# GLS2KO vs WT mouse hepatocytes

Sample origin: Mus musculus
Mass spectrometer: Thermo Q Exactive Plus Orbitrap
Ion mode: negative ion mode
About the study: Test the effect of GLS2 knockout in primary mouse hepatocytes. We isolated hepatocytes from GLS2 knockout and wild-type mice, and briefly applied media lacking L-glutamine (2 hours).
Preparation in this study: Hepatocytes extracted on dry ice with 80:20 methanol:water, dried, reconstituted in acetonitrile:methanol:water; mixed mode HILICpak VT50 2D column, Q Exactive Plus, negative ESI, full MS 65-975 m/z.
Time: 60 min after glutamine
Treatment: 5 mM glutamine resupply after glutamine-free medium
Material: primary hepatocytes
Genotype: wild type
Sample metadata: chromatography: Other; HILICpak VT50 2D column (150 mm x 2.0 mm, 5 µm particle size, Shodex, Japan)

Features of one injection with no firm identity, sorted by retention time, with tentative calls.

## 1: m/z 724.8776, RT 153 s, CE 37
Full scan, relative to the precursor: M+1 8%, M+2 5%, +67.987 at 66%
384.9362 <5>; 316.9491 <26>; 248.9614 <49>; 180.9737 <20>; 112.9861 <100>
Probably not a sample metabolite as such: salt cluster ion, C11H7O18F6Na8-. (p = 0.87)

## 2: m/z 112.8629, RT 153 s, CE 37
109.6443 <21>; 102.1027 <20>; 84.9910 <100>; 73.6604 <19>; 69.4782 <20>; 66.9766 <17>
Likely inorganic or metal-containing ion. A better scan would help confirm this. (p = 0.78) The spectrum may be mixed.

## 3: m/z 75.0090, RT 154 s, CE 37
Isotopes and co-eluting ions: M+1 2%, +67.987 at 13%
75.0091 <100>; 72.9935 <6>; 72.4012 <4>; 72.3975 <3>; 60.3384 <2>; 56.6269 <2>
The ion is C2H3O3-. Possibly formed in the source.

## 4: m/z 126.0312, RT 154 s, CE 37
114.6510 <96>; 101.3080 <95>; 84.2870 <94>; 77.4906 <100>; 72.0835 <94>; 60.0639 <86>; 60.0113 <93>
Tentative composition C4H4N3O2-. Some main peaks are unassigned, so the spectrum may be mixed.

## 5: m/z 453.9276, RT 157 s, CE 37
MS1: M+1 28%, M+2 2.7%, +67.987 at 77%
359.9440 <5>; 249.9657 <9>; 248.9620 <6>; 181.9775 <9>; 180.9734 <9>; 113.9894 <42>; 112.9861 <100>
Likely inorganic or metal-containing ion. (p = 0.80)

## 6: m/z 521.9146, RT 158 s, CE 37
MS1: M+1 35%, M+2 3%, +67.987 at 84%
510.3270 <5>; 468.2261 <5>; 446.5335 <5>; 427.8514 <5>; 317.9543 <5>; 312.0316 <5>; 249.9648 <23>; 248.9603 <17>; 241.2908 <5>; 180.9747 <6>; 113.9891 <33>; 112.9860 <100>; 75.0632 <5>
Likely inorganic or metal-containing ion. (p = 0.80)

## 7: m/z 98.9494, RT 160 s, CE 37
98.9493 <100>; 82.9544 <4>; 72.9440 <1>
Likely inorganic or metal-containing ion. (p = 0.80)

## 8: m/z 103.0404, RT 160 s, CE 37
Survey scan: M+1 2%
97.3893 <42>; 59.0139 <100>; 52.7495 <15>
The ion is C4H7O3-. A better scan would help confirm this. (p = 0.98).
Peak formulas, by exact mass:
  59.0139: C2H3O2- (loss of C2H4O)

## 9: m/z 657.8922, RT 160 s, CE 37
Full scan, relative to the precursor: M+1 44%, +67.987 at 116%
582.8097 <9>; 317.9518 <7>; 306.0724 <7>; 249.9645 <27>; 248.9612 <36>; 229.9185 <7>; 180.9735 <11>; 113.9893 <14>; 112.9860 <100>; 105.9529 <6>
Likely inorganic or metal-containing ion. (p = 0.80)

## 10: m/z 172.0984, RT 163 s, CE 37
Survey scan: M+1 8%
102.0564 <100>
C8H14NO3-; most likely C8H15NO3 as [M-H]-. No structure assigned. A better scan would help confirm this. (p = 0.91).
Peak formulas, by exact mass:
  102.0564: C4H8NO2- (loss of C4H6O)

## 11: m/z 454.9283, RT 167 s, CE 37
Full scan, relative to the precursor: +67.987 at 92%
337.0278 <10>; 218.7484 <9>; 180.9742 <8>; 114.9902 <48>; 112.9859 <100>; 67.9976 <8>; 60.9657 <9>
Likely inorganic or metal-containing ion. (p = 0.80)

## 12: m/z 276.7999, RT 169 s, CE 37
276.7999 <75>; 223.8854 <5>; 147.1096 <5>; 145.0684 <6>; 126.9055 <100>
Likely inorganic or metal-containing ion. (p = 0.65)

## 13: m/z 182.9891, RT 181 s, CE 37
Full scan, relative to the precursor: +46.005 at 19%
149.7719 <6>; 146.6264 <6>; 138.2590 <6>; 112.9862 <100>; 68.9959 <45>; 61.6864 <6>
The ion is C3HF6O2-. (p = 0.99).
Peak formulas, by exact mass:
  112.9862: C2F3O2- (loss of CHF3)
  68.9959: CF3-

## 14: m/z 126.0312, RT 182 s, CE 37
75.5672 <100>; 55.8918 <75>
Tentative composition C4H4N3O2-. Another ion of the same compound would help confirm this. Some main peaks are unassigned, so the spectrum may be mixed.

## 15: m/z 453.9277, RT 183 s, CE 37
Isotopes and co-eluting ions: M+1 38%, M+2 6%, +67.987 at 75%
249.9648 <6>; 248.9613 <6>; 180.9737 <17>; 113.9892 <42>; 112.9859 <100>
Likely inorganic or metal-containing ion. (p = 0.80)

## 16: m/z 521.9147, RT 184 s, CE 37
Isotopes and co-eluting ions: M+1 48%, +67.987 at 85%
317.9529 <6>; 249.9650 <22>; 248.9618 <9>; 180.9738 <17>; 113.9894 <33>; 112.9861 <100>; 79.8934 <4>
Likely inorganic or metal-containing ion. (p = 0.80)

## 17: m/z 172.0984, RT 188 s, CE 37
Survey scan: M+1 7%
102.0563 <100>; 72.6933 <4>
C8H14NO3-; most likely C8H15NO3 as [M-H]-. No structure assigned. (p = 0.93).
Peak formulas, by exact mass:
  102.0563: C4H8NO2- (loss of C4H6O)

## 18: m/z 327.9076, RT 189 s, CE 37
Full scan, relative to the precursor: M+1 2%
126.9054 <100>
Likely inorganic or metal-containing ion. (p = 0.65)

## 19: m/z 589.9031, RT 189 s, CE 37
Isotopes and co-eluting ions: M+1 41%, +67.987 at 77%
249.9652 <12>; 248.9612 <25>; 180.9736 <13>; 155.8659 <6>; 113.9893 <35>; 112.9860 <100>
Likely inorganic or metal-containing ion. (p = 0.80)

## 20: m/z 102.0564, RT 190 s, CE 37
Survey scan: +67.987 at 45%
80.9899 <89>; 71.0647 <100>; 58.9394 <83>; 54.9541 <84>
The ion is C4H8NO2-. Some main peaks are unassigned, so the spectrum may be mixed.

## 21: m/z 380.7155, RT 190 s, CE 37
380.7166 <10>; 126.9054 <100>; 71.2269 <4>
Likely inorganic or metal-containing ion. A better scan would help confirm this. (p = 0.78)

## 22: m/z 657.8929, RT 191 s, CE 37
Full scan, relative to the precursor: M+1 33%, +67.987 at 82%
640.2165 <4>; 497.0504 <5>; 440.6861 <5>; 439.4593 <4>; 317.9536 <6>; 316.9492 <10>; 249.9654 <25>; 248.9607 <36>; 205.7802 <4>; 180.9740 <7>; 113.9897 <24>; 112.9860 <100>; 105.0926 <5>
Likely inorganic or metal-containing ion. (p = 0.80)

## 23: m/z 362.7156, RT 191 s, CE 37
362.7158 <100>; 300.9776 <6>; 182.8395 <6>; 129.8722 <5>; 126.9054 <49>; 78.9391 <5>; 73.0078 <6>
Likely inorganic or metal-containing ion. (p = 0.65)

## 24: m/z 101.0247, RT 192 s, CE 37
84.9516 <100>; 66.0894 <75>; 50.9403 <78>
The ion is C4H5O3-. The spectrum may be mixed.

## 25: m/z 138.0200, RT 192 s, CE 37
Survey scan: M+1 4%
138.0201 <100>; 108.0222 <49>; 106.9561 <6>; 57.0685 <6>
C6H4NO3-; most likely C6H5NO3 as [M-H]-. No structure assigned.

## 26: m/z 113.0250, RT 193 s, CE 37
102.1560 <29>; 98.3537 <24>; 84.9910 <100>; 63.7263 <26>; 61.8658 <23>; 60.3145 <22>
The ion is C5H5O3-. A better scan would help confirm this. Some main peaks are unassigned, so the spectrum may be mixed. The spectrum may be mixed.

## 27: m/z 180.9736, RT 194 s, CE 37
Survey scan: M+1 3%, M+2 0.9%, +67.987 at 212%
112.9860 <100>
C3HF3NaO4-; most likely C2HF3O2 as [M-H+HCOONa]-. No structure assigned. Another ion of the same compound would help confirm this. (p = 0.74).
Peak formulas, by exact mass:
  112.9860: C2F3O2- (loss of CHNaO2)

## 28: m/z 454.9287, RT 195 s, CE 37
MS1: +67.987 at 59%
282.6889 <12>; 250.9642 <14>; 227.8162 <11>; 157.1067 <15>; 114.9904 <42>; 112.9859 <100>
Likely inorganic or metal-containing ion. (p = 0.80)

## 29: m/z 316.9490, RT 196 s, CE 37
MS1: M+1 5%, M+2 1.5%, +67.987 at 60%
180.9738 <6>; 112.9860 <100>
Probably not a sample metabolite as such: salt cluster ion, C5HO6F6Na2-. (p = 0.95)
